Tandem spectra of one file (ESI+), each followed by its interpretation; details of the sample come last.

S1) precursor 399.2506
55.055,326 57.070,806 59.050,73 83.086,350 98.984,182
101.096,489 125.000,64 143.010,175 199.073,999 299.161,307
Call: Formula: undetermined. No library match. RT = 10.6 min

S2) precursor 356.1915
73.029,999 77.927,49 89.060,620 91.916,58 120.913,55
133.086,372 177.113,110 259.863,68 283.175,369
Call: Formula: undetermined. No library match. RT = 10.0 min

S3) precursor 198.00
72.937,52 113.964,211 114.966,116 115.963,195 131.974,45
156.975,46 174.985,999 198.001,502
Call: Likely inorganic or metal-containing ion. Confidence 0.80. RT = 9.5 min

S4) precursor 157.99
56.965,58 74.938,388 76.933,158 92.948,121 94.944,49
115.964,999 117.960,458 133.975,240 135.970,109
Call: Likely inorganic or metal-containing ion. Confidence 0.80. RT = 6.1 min

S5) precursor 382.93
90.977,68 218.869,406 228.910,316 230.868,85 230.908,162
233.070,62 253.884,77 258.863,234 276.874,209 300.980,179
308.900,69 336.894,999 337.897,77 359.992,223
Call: Likely inorganic or metal-containing ion. Confidence 0.80. RT = 5.8 min

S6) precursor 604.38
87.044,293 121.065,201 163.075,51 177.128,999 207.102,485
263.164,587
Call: Formula: undetermined. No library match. RT = 5.7 min

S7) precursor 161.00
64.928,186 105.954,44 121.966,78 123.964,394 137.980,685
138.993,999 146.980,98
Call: Likely inorganic or metal-containing ion. Confidence 0.80. RT = 5.8 min

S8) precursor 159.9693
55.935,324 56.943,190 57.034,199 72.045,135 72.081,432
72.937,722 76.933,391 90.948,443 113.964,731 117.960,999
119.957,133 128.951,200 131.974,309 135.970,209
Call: Likely inorganic or metal-containing ion. Confidence 0.80. RT = 10.0 min

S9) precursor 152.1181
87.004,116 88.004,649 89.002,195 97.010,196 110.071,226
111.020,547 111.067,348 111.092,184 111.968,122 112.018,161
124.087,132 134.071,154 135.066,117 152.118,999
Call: Formula: undetermined. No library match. RT = 5.9 min

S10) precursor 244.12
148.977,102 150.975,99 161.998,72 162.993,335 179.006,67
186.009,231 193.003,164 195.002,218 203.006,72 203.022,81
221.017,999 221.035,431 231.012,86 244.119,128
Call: Formula: undetermined. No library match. RT = 5.8 min

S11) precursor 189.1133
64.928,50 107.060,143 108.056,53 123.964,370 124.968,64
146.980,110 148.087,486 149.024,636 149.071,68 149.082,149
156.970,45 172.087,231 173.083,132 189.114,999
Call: Formula: undetermined. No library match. RT = 10.5 min

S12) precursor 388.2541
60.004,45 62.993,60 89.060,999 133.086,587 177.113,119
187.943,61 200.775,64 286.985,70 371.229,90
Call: Formula: undetermined. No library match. RT = 9.9 min

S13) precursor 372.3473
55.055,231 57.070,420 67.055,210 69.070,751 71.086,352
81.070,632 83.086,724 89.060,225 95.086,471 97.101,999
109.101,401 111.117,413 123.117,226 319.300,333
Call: Formula: undetermined. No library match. RT = 10.6 min

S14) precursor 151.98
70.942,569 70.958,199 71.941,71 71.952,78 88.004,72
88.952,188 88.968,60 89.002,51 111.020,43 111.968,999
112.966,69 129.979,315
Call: Likely inorganic or metal-containing ion. Confidence 0.80. RT = 6.4 min

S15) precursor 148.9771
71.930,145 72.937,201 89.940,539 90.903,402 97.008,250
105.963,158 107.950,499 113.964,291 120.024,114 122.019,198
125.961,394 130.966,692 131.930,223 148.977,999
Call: Likely inorganic or metal-containing ion. Confidence 0.80. RT = 9.6 min

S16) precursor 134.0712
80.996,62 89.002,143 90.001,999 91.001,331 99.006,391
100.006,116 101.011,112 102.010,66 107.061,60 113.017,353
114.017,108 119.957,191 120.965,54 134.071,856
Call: Formula: undetermined. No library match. RT = 10.6 min

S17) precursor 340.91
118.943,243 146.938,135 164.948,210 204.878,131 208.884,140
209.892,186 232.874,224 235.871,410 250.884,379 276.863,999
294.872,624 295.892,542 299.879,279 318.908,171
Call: Likely inorganic or metal-containing ion. Confidence 0.80. RT = 6.0 min

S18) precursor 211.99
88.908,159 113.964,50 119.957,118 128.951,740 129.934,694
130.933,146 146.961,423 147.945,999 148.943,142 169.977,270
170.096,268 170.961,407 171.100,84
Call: Likely inorganic or metal-containing ion. Confidence 0.80. RT = 10.6 min

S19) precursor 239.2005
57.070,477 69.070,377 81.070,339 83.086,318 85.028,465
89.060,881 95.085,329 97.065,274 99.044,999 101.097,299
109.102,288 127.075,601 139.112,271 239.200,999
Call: Formula: undetermined. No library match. RT = 10.6 min

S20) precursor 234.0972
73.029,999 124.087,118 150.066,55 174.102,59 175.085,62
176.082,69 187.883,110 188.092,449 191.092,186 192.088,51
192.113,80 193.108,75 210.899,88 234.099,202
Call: Formula: undetermined. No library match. RT = 5.8 min

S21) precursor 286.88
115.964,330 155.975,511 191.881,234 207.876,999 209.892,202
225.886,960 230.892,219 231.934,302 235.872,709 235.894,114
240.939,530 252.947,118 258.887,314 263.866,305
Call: Likely inorganic or metal-containing ion. Confidence 0.80. RT = 5.9 min

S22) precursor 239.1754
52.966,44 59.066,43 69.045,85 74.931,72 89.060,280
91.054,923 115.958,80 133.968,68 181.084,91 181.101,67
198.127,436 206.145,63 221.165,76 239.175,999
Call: Formula: undetermined. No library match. RT = 10.0 min

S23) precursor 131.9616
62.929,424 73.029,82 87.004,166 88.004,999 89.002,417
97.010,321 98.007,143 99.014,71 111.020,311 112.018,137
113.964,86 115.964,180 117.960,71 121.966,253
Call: Likely inorganic or metal-containing ion. Confidence 0.80. RT = 5.8 min

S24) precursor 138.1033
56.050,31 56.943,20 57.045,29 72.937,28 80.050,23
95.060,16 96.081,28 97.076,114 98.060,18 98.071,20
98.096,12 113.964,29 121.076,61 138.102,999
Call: Formula: undetermined. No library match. RT = 5.8 min

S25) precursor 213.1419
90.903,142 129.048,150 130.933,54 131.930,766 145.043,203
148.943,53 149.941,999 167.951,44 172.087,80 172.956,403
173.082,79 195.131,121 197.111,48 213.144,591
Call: Formula: undetermined. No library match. RT = 5.8 min

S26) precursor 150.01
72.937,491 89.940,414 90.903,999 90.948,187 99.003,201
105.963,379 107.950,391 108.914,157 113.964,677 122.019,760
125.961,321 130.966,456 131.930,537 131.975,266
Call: Likely inorganic or metal-containing ion. Confidence 0.80. RT = 9.4 min

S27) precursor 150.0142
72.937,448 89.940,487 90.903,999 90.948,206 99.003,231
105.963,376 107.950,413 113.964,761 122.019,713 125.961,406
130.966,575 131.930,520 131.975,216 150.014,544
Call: Formula: undetermined. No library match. RT = 8.2 min

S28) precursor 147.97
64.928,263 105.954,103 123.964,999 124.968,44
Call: Likely inorganic or metal-containing ion. Confidence 0.80. RT = 6.4 min

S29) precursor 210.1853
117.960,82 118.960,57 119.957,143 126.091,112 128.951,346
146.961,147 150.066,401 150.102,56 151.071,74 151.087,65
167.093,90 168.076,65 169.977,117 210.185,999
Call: Formula: undetermined. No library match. RT = 5.8 min

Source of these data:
MS platform: Q Exactive
Run type: blank
Method: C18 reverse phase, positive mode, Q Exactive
Project: ONR Primary - plasma
Repository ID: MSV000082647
